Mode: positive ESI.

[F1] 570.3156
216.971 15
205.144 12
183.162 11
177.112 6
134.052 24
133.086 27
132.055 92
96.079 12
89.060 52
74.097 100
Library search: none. Formula: undetermined. Small ions: 133.086 C6H13O3+, 89.060 C4H9O2+, 74.097 C4H12N+. Possible markers: 133.086 (polyethylene glycol unit), 89.060 (polyethylene glycol unit). Retention time: 10.9 min.

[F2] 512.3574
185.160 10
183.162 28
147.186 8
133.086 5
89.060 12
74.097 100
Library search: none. Tentative formulas, best first: C28H50NO7+ (score 0.25, explains 57%). Small ions: 89.060 C4H9O2+, 74.097 C4H12N+. Retention time: 11.1 min.

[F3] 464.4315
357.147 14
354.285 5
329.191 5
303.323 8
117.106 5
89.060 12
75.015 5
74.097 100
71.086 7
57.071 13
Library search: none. Formula: undetermined. Small ions: 89.060 C4H9O2+, 74.097 C4H12N+, 71.086 C5H11+, 57.071 C4H9+. Retention time: 11.4 min.

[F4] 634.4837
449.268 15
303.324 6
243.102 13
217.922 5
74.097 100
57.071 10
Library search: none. Tentative formulas, best first: C41H64NO4+ (score 0.30, explains 54%). Small ions: 74.097 C4H12N+. Retention time: 11.5 min.

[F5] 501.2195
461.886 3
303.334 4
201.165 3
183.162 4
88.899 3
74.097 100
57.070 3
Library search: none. Tentative formulas, best first: C21H33N4O10+ (score 0.09, explains 74%). Small ions: 74.097 C4H12N+. Retention time: 11.0 min.

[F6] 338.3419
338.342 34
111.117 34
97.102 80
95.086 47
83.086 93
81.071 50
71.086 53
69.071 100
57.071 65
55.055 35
Tentatively the lipid FA 22:1 amide (C22H43NO, [M+H]+). Retention time: 11.1 min.
Peaks: 55.055 C4H7+; 57.071 C4H9+; 69.071 C5H9+; 71.086 C5H11+; 81.071 C6H9+; 83.086 C6H11+; 95.086 C7H11+; 97.102 C7H13+; 111.117 C8H15+; 338.342 C22H44NO+ (precursor)

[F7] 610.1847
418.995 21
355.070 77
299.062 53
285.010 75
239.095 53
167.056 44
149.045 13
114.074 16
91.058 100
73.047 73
Reads as siloxane background ion. Retention time: 11.4 min.

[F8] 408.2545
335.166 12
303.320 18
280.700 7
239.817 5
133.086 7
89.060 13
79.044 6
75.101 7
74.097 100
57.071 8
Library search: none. Tentative formulas, best first: C26H34NO3+ (score 0.20, explains 44%). Small ions: 89.060 C4H9O2+, 74.097 C4H12N+. Retention time: 11.2 min.

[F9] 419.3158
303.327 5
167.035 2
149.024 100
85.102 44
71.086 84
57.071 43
Likely formula C26H42O4 ([M+H]+, ion C26H43O4+). Likely class: Benzene and substituted derivatives. Retention time: 11.7 min.
Peaks: 57.071 C4H9+; 71.086 C5H11+; 85.102 C6H13+; 149.024 C8H5O3+
Possible structures for C26H42O4 [M+H]+ (probability): Diisononyl phthalate, CC(C)CCCCCCOC(=O)c1ccccc1C(=O)OCCCCCCC(C)C, p=0.30; Bis(3,5,5-trimethylhexyl) phthalate, CC(CCOC(=O)c1ccccc1C(=O)OCCC(C)CC(C)(C)C)CC(C)(C)C, p=0.05; bis(2,4-dimethylheptyl) benzene-1,2-dicarboxylate, CCCC(C)CC(C)COC(=O)c1ccccc1C(=O)OCC(C)CC(C)CCC, p=0.03; other, p=0.62

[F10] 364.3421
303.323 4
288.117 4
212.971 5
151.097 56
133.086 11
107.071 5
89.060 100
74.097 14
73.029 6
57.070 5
Likely formula C20H42O4 ([M+NH4]+, ion C20H46NO4+). Likely class: Organooxygen compounds. Retention time: 10.9 min.
Peaks: 57.070 C4H9+; 73.029 C3H5O2+; 107.071 C4H11O3+; 151.097 C6H15O4+
Possible structures for C20H42O4 [M+NH4]+ (probability): 2-[2-(2-tetradecoxyethoxy)ethoxy]ethanol, CCCCCCCCCCCCCCOCCOCCOCCO, p=0.51; 2-[2-(2-tetradecan-2-yloxyethoxy)ethoxy]ethanol, CCCCCCCCCCCCC(C)OCCOCCOCCO, p=0.05; other, p=0.44

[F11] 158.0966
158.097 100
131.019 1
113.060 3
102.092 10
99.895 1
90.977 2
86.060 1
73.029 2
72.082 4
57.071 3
Composition C11H12N+; not identified further. Possibly formed in the source. Retention time: 11.5 min.

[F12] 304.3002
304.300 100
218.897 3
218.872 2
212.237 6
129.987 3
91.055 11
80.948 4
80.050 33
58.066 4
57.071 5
[M]+ of C21H38N; probably Benzododecinium, CCCCCCCCCCCC[N+](C)(C)Cc1ccccc1 or a near isomer. Retention time: 11.5 min.
Peaks: 57.071 C4H9+; 58.066 C3H8N+; 80.050 C5H6N+; 91.055 C7H7+; 212.237 C14H30N+ (loss of C7H8); 304.300 C21H38N+ (precursor)
Possible structures for C21H38N [M]+ (probability): Benzododecinium, CCCCCCCCCCCC[N+](C)(C)Cc1ccccc1, p=0.70; Cetylpyridinium, CCCCCCCCCCCCCCCC[n+]1ccccc1, p=0.06; other, p=0.24

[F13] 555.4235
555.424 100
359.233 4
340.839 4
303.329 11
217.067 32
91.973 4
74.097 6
Composition C30H60NaO7+; not identified further. Another ion of the same compound would help confirm this. Retention time: 11.4 min.

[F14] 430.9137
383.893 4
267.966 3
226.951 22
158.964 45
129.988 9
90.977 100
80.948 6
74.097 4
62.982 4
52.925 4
Probably not a sample metabolite as such: salt cluster ion, C6H6O12Na7+. Retention time: 12.0 min.

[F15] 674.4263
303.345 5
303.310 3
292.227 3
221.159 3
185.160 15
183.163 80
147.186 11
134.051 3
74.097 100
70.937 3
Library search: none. Tentative formulas, best first: C38H60NO9+ (score 0.40, explains 49%). Small ions: 74.097 C4H12N+. Retention time: 11.1 min.

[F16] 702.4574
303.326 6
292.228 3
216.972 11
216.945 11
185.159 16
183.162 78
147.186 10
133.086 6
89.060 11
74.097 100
Ion formula probably C40H64NO9+. Another ion of the same compound would help confirm this. Retention time: 11.1 min.
Peaks: 74.097 C4H12N+

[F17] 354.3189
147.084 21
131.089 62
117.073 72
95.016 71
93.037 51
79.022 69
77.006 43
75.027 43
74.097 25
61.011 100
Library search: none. Formula: undetermined. Small ions: 74.097 C4H12N+. Retention time: 11.5 min.

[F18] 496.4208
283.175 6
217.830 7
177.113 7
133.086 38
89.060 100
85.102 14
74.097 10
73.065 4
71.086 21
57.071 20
[M+NH4]+ of C26H54O7; a weak lead is 3,6,9,12,15,18-Hexaoxadotriacontan-1-ol, CCCCCCCCCCCCCCOCCOCCOCCOCCOCCOCCO or something close to it. Likely class: Organooxygen compounds. Retention time: 10.9 min.
Peaks: 57.071 C4H9+; 71.086 C5H11+; 85.102 C6H13+; 283.175 C12H27O7+
Possible structures for C26H54O7 [M+NH4]+ (probability): 3,6,9,12,15,18-Hexaoxadotriacontan-1-ol, CCCCCCCCCCCCCCOCCOCCOCCOCCOCCOCCO, p=0.58; other, p=0.42

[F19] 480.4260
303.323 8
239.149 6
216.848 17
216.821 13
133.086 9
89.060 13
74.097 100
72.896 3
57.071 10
Ion formula probably C26H58NO6+. Likely class: Organooxygen compounds. Retention time: 10.9 min.
Peaks: 57.071 C4H9+; 239.149 C10H23O6+

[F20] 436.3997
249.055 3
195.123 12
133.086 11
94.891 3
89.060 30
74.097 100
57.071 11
Ion formula probably C24H54NO5+. Likely class: Organooxygen compounds. Retention time: 10.9 min.
Peaks: 57.071 C4H9+; 195.123 C8H19O5+

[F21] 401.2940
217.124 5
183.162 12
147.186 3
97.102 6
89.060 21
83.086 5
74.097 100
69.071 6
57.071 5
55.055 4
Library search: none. Formula: undetermined. Small ions: 97.102 C7H13+, 89.060 C4H9O2+, 74.097 C4H12N+, 69.071 C5H9+. Possible markers: 89.060 (polyethylene glycol unit). Retention time: 11.4 min.

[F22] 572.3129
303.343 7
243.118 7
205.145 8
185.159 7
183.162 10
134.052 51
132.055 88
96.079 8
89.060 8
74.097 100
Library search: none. Formula: undetermined. Small ions: 89.060 C4H9O2+, 74.097 C4H12N+. Retention time: 11.2 min.

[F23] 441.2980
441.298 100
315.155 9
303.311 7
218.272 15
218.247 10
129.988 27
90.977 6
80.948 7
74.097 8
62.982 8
Ion formula probably C26H42NaO4+. Retention time: 11.9 min.

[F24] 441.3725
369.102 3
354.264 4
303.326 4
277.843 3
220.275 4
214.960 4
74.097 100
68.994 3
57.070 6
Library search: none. Formula: undetermined. Small ions: 74.097 C4H12N+, 57.070 C4H9+. Retention time: 11.5 min.

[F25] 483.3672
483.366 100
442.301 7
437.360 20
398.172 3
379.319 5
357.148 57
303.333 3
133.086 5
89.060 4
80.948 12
Ion formula probably C26H52NaO6+. Retention time: 11.7 min.

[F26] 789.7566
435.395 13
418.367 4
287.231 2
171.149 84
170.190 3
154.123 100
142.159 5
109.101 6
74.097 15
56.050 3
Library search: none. Formula: undetermined. Small ions: 171.149 C9H19N2O+, 154.123 C9H16NO+, 109.101 C8H13+, 74.097 C4H12N+. Retention time: 12.0 min.

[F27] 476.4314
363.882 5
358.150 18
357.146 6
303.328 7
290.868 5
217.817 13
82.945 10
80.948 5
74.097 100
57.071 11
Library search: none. Tentative formulas, best first: C27H58NO5+ (score 0.26, explains 26%). Small ions: 74.097 C4H12N+. Retention time: 11.5 min.

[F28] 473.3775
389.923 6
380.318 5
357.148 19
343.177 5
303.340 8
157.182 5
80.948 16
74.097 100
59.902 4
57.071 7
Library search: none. Tentative formulas, best first: C26H53N2O3S+ (score 0.14, explains 35%). Small ions: 74.097 C4H12N+. Retention time: 11.3 min.

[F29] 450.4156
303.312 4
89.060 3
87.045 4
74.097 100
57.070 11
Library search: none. Formula: undetermined. Small ions: 74.097 C4H12N+, 57.070 C4H9+. Retention time: 11.2 min.

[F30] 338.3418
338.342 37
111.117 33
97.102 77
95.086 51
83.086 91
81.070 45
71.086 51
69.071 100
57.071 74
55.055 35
Likely formula C22H43NO ([M+H]+, ion C22H44NO+). Likely class: Fatty Acyls. Retention time: 11.7 min.
Peaks: 55.055 C4H7+; 57.071 C4H9+; 69.071 C5H9+; 71.086 C5H11+; 81.070 C6H9+; 83.086 C6H11+; 95.086 C7H11+; 97.102 C7H13+; 111.117 C8H15+; 338.342 C22H44NO+ (precursor)

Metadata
Mass spectrometer: Q Exactive HF
Study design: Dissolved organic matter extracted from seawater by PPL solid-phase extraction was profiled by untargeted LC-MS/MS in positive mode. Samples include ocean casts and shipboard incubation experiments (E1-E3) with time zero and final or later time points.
This injection: method: LC-MS/MS positive mode, Q Exactive HF; run type: blank
Dataset: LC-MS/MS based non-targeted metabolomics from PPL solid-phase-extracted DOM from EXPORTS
